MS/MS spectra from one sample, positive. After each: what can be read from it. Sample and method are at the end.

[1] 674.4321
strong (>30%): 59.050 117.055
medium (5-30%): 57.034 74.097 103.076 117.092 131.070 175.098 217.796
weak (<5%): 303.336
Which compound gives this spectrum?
Best ion formula, uncertain: C31H64NO14+. RT = 501 s.
Fragment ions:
  175.098: C8H15O4+
  131.070: C6H11O3+
  117.092: C6H13O2+
  117.055: C5H9O3+
  103.076: C5H11O2+
  59.050: C3H7O+
  57.034: C3H5O+

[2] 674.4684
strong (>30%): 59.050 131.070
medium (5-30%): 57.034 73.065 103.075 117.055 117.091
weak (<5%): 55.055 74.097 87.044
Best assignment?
Best ion formula, uncertain: C32H68NO13+. RT = 504 s.
Chance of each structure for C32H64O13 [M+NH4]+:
  CC(O)COC(C)COC(C)COC(C)COC(C)COC(C)COC(C)COC(C)COC(C)COC(C)COCC(=O)O (in silico) 0.13
  other 0.87
Fragment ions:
  131.070: C6H11O3+
  117.091: C6H13O2+
  117.055: C5H9O3+
  103.075: C5H11O2+
  73.065: C4H9O+
  59.050: C3H7O+
  57.034: C3H5O+

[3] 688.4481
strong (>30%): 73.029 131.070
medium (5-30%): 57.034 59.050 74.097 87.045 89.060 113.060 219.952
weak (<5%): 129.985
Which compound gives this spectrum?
Best ion formula, uncertain: C32H66NO14+. RT = 505 s.
Chance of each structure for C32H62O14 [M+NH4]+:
  CC(C)(C)OC(=O)CCOCCOCCOCCOCCOCCOCCOCCOCCOCCOCCC(=O)OC(C)(C)C 0.16
  other 0.84
Fragment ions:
  131.070: C6H11O3+
  113.060: C6H9O2+
  89.060: C4H9O2+
  87.045: C4H7O2+
  73.029: C3H5O2+
  59.050: C3H7O+
  57.034: C3H5O+

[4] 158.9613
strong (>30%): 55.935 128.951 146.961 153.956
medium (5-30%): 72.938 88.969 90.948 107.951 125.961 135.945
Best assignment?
Likely inorganic or metal-containing ion. RT = 479 s

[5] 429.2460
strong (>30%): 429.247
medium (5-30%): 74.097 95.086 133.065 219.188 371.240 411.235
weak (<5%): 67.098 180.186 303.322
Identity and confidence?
Precursor loses H2O to 411.235. Small ions: 95.086 C7H11+. RT = 464 s

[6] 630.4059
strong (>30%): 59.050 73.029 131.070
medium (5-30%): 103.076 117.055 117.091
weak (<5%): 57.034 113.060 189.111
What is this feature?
C29H60NO13+; most likely C29H56O13 as [M+NH4]+. No structure assigned. RT = 491 s.
Fragment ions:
  131.070: C6H11O3+
  117.091: C6H13O2+
  117.055: C5H9O3+
  113.060: C6H9O2+
  103.076: C5H11O2+
  73.029: C3H5O2+
  59.050: C3H7O+

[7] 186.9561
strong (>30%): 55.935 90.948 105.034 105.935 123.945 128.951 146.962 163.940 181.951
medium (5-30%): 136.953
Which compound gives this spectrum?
Likely inorganic or metal-containing ion. RT = 498 s

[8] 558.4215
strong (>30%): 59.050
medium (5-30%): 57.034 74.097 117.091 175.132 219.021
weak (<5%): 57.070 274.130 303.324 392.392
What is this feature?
[M+NH4]+ of C27H56O10, probably PPG (9), CC(O)COC(C)COC(C)COC(C)COC(C)COC(C)COC(C)COC(C)COC(C)CO. RT = 472 s.
Chance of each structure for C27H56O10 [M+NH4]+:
  PPG (9), CC(O)COC(C)COC(C)COC(C)COC(C)COC(C)COC(C)COC(C)COC(C)CO 0.85
  other 0.15
Fragment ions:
  274.130: C12H20NO6+
  175.132: C9H19O3+
  117.091: C6H13O2+
  59.050: C3H7O+
  57.034: C3H5O+

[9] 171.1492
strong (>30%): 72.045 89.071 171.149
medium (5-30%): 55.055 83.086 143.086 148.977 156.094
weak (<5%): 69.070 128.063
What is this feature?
C9H19N2O+; most likely C9H18N2O as [M+H]+. No structure assigned. RT = 460 s.
Chance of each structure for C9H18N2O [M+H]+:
  3-Cyclohexyl-1,1-dimethylurea, CN(C)C(=O)NC1CCCCC1 0.24
  other 0.76
Fragment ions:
  171.149: C9H19N2O+ (precursor)
  89.071: C3H9N2O+ loss of C6H10
  83.086: C6H11+ loss of C3H8N2O
  72.045: C3H6NO+ loss of C6H13N
  55.055: C4H7+

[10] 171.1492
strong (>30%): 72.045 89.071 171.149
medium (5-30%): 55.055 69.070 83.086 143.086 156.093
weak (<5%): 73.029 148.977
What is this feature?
C9H19N2O+; most likely C9H18N2O as [M+H]+. No structure assigned. RT = 477 s.
Chance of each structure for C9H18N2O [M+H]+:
  3-Cyclohexyl-1,1-dimethylurea, CN(C)C(=O)NC1CCCCC1 0.24
  other 0.76
Fragment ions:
  171.149: C9H19N2O+ (precursor)
  89.071: C3H9N2O+ loss of C6H10
  83.086: C6H11+ loss of C3H8N2O
  72.045: C3H6NO+ loss of C6H13N
  69.070: C5H9+
  55.055: C4H7+

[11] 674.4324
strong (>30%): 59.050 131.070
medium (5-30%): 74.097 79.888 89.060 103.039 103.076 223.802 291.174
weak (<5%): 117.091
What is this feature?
C31H64NO14+; most likely C31H60O14 as [M+NH4]+. No structure assigned. RT = 481 s.
Chance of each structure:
  CC(C)(C)OC(=O)CCOCCOCCOCCOCCOCCOCCOCCOCCOCCOCC(=O)OC(C)(C)C as [M+NH4]+ 0.09
  COCCOCCOCCOCCOCCOCCOCCOCCOCCOCCOCCOCCN(C)C(=O)OC(C)(C)C as [M+H]+ 0.04
  other 0.87
Fragment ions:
  291.174: C21H23O+
  131.070: C6H11O3+
  117.091: C6H13O2+
  103.076: C5H11O2+
  103.039: C4H7O3+
  89.060: C4H9O2+
  59.050: C3H7O+

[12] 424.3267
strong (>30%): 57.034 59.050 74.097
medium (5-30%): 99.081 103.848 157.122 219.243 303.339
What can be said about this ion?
Best ion formula, uncertain: C21H46NO7+. RT = 504 s.
Fragment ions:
  157.122: C9H17O2+
  99.081: C6H11O+
  59.050: C3H7O+
  57.034: C3H5O+

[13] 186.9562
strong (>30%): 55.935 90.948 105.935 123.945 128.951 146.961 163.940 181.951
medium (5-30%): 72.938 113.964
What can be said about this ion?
Likely inorganic or metal-containing ion. RT = 475 s

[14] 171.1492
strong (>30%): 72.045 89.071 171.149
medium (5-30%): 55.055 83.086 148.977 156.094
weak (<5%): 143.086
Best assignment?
C9H19N2O+; most likely C9H18N2O as [M+H]+. No structure assigned. RT = 505 s.
Chance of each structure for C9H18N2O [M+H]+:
  3-Cyclohexyl-1,1-dimethylurea, CN(C)C(=O)NC1CCCCC1 0.24
  other 0.76
Fragment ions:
  171.149: C9H19N2O+ (precursor)
  89.071: C3H9N2O+ loss of C6H10
  83.086: C6H11+ loss of C3H8N2O
  72.045: C3H6NO+ loss of C6H13N
  55.055: C4H7+

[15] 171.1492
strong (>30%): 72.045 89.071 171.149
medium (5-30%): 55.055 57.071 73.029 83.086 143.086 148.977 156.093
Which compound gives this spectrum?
[M+H]+ of C9H18N2O, probably 3-Cyclohexyl-1,1-dimethylurea, CN(C)C(=O)NC1CCCCC1. RT = 472 s.
Chance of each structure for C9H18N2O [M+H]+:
  3-Cyclohexyl-1,1-dimethylurea, CN(C)C(=O)NC1CCCCC1 0.71
  other 0.29
Fragment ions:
  171.149: C9H19N2O+ (precursor)
  89.071: C3H9N2O+ loss of C6H10
  83.086: C6H11+ (*C1CCCCC1)
  72.045: C3H6NO+ loss of C6H13N
  57.071: C4H9+
  55.055: C4H7+

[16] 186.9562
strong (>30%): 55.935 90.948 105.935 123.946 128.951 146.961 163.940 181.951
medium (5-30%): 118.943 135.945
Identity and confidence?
Likely inorganic or metal-containing ion. RT = 492 s

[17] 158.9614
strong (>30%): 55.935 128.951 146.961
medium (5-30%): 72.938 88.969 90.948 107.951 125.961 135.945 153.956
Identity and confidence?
Likely inorganic or metal-containing ion. RT = 494 s

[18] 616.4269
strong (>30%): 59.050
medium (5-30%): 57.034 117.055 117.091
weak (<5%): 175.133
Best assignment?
C29H62NO12+; most likely C29H58O12 as [M+NH4]+. No structure assigned. RT = 479 s.
Chance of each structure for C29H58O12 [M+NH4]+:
  CC(O)COC(C)COC(C)COC(C)COC(C)COC(C)COC(C)COC(C)COC(C)COCC(=O)O (in silico) 0.14
  CC(CO)OCC(C)OCC(C)OCC(C)OCC(C)OCC(C)OCC(C)OCC(C)OCC(C)OCC(=O)O (in silico) 0.04
  other 0.82
Fragment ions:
  117.091: C6H13O2+
  117.055: C5H9O3+
  59.050: C3H7O+
  57.034: C3H5O+

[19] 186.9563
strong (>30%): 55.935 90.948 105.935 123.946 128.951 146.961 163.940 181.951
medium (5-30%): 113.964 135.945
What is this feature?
Likely inorganic or metal-containing ion. RT = 459 s

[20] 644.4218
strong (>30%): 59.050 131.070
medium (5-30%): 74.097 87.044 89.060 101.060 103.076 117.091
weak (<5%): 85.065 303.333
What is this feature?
C30H62NO13+; most likely C30H58O13 as [M+NH4]+. No structure assigned. RT = 500 s.
Fragment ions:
  131.070: C6H11O3+
  117.091: C6H13O2+
  103.076: C5H11O2+
  101.060: C5H9O2+
  89.060: C4H9O2+
  87.044: C4H7O2+
  59.050: C3H7O+

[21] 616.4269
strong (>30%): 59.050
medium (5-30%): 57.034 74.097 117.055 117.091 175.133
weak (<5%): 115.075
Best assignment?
C29H62NO12+; most likely C29H58O12 as [M+NH4]+. No structure assigned. RT = 485 s.
Chance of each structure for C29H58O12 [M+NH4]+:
  CC(O)COC(C)COC(C)COC(C)COC(C)COC(C)COC(C)COC(C)COC(C)COCC(=O)O (in silico) 0.14
  CC(CO)OCC(C)OCC(C)OCC(C)OCC(C)OCC(C)OCC(C)OCC(C)OCC(C)OCC(=O)O (in silico) 0.04
  other 0.82
Fragment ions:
  175.133: C9H19O3+
  117.091: C6H13O2+
  117.055: C5H9O3+
  59.050: C3H7O+
  57.034: C3H5O+

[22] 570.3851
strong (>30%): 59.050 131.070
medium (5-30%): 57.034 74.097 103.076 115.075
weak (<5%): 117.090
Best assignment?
Best ion formula, uncertain: C27H56NO11+. RT = 486 s.
Fragment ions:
  131.070: C6H11O3+
  115.075: C6H11O2+
  103.076: C5H11O2+
  59.050: C3H7O+
  57.034: C3H5O+

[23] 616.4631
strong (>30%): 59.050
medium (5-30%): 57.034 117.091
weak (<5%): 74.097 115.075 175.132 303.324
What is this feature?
[M+NH4]+ of C30H62O11, probably PPG (10), CC(O)COC(C)COC(C)COC(C)COC(C)COC(C)COC(C)COC(C)COC(C)COC(C)CO. Likely class: Organooxygen compounds. RT = 505 s.
Chance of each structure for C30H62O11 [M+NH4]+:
  PPG (10), CC(O)COC(C)COC(C)COC(C)COC(C)COC(C)COC(C)COC(C)COC(C)COC(C)CO 0.80
  CC(O)COC(C)COC(C)COC(C)COC(C)COCC(C)OCC(C)OCC(C)OCC(C)OCC(C)O 0.06
  other 0.14
Fragment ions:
  175.132: C9H19O3+
  117.091: C6H13O2+
  115.075: C6H11O2+
  59.050: C3H7O+
  57.034: C3H5O+

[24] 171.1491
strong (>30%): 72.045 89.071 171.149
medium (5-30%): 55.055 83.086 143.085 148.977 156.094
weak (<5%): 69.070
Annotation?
C9H19N2O+; most likely C9H18N2O as [M+H]+. No structure assigned. RT = 499 s.
Chance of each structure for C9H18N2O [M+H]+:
  3-Cyclohexyl-1,1-dimethylurea, CN(C)C(=O)NC1CCCCC1 0.24
  other 0.76
Fragment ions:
  171.149: C9H19N2O+ (precursor)
  89.071: C3H9N2O+ loss of C6H10
  83.086: C6H11+ loss of C3H8N2O
  72.045: C3H6NO+ loss of C6H13N
  69.070: C5H9+
  55.055: C4H7+

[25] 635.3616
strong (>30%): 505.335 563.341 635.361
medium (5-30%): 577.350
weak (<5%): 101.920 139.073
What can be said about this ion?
Best ion formula, uncertain: C29H56NaO13+. RT = 482 s.
Chance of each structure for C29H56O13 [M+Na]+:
  CCCCCCCC(=O)OCCOCCOCCOCCOCCOCCOCCOCCOCCOCCC(=O)O 0.40
  CCCCC(CC)C(=O)OCCOCCOCCOCCOCCOCCOCCOCCOCCOCCC(=O)O 0.10
  CCCCCCCCC(=O)OCCOCCOCCOCCOCCOCCOCCOCCOCCOCC(=O)O 0.07
  C=CC(=O)OCCOCCOCCOCCOCCOCCOCCOCCOCCOCCOCCOCCCC 0.03
  other 0.40
Fragment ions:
  635.361: C29H56NaO13+ (precursor)
  563.341: C26H52NaO11+ loss of C3H4O2
  505.335: C24H50NaO9+
  139.073: C6H12NaO2+

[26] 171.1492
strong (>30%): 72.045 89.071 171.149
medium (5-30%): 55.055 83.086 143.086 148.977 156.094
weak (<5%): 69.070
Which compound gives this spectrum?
C9H19N2O+; most likely C9H18N2O as [M+H]+. No structure assigned. RT = 466 s.
Chance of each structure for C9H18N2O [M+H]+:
  3-Cyclohexyl-1,1-dimethylurea, CN(C)C(=O)NC1CCCCC1 0.24
  other 0.76
Fragment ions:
  171.149: C9H19N2O+ (precursor)
  89.071: C3H9N2O+ loss of C6H10
  83.086: C6H11+ loss of C3H8N2O
  72.045: C3H6NO+ loss of C6H13N
  69.070: C5H9+
  55.055: C4H7+

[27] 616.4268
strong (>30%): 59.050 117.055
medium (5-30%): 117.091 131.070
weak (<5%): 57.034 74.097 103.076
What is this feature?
C29H62NO12+; most likely C29H58O12 as [M+NH4]+. No structure assigned. RT = 473 s.
Chance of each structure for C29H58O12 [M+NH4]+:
  CC(O)COC(C)COC(C)COC(C)COC(C)COC(C)COC(C)COC(C)COC(C)COCC(=O)O (in silico) 0.14
  CC(CO)OCC(C)OCC(C)OCC(C)OCC(C)OCC(C)OCC(C)OCC(C)OCC(C)OCC(=O)O (in silico) 0.04
  other 0.82
Fragment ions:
  131.070: C6H11O3+
  117.091: C6H13O2+
  117.055: C5H9O3+
  59.050: C3H7O+

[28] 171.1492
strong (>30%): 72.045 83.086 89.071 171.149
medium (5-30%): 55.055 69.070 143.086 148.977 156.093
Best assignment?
C9H19N2O+; most likely C9H18N2O as [M+H]+. No structure assigned. RT = 482 s.
Chance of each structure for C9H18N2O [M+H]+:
  3-Cyclohexyl-1,1-dimethylurea, CN(C)C(=O)NC1CCCCC1 0.24
  other 0.76
Fragment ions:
  171.149: C9H19N2O+ (precursor)
  89.071: C3H9N2O+ loss of C6H10
  83.086: C6H11+ loss of C3H8N2O
  72.045: C3H6NO+ loss of C6H13N
  69.070: C5H9+
  55.055: C4H7+

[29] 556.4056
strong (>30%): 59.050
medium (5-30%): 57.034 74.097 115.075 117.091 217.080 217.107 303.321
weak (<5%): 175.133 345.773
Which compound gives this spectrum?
C27H58NO10+; most likely C27H54O10 as [M+NH4]+. No structure assigned. A better scan would help confirm this. RT = 474 s.
Chance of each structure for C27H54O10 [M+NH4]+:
  CC(O)COC(C)COC(C)COC(C)COC(C)COC(C)COC(C)COC(C)COCC1CO1 (in silico) 0.10
  CC(CO)OCC(C)OCC(C)OCC(C)OCC(C)OCC(C)OCC(C)OCC(C)OCC1CO1 (in silico) 0.03
  other 0.87
Fragment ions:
  217.107: C10H17O5+
  117.091: C6H13O2+
  115.075: C6H11O2+
  59.050: C3H7O+
  57.034: C3H5O+

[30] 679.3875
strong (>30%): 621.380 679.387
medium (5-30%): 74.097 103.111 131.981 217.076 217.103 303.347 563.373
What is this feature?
Small ions: 103.111 C6H15O+, 74.097 C4H12N+. RT = 497 s

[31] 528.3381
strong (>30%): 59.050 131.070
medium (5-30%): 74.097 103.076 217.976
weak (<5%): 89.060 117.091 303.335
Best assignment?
C24H50NO11+; most likely C24H46O11 as [M+NH4]+. No structure assigned. RT = 463 s.
Fragment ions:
  131.070: C6H11O3+
  117.091: C6H13O2+
  103.076: C5H11O2+
  59.050: C3H7O+

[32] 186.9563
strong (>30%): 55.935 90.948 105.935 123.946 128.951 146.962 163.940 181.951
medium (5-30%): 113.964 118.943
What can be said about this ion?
Likely inorganic or metal-containing ion. RT = 485 s

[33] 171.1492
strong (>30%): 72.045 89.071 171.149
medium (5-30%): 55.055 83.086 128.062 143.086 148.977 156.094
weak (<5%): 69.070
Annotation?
C9H19N2O+; most likely C9H18N2O as [M+H]+. No structure assigned. RT = 493 s.
Chance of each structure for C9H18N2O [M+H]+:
  3-Cyclohexyl-1,1-dimethylurea, CN(C)C(=O)NC1CCCCC1 0.24
  other 0.76
Fragment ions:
  171.149: C9H19N2O+ (precursor)
  89.071: C3H9N2O+ loss of C6H10
  83.086: C6H11+ loss of C3H8N2O
  72.045: C3H6NO+ loss of C6H13N
  55.055: C4H7+

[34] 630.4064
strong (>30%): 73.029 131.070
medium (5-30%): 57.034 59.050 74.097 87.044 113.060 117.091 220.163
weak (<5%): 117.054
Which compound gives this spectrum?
Best ion formula, uncertain: C29H60NO13+. RT = 470 s.
Fragment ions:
  131.070: C6H11O3+
  117.091: C6H13O2+
  117.054: C5H9O3+
  113.060: C6H9O2+
  87.044: C4H7O2+
  73.029: C3H5O2+
  59.050: C3H7O+
  57.034: C3H5O+

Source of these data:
Source given for the study: environmental samples
Mass spectrometer: Q Exactive HF
Preparation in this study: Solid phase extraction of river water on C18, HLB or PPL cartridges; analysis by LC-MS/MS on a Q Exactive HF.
Sample metadata: extract: C18 solid phase extraction; material: river water dissolved organic matter
Study: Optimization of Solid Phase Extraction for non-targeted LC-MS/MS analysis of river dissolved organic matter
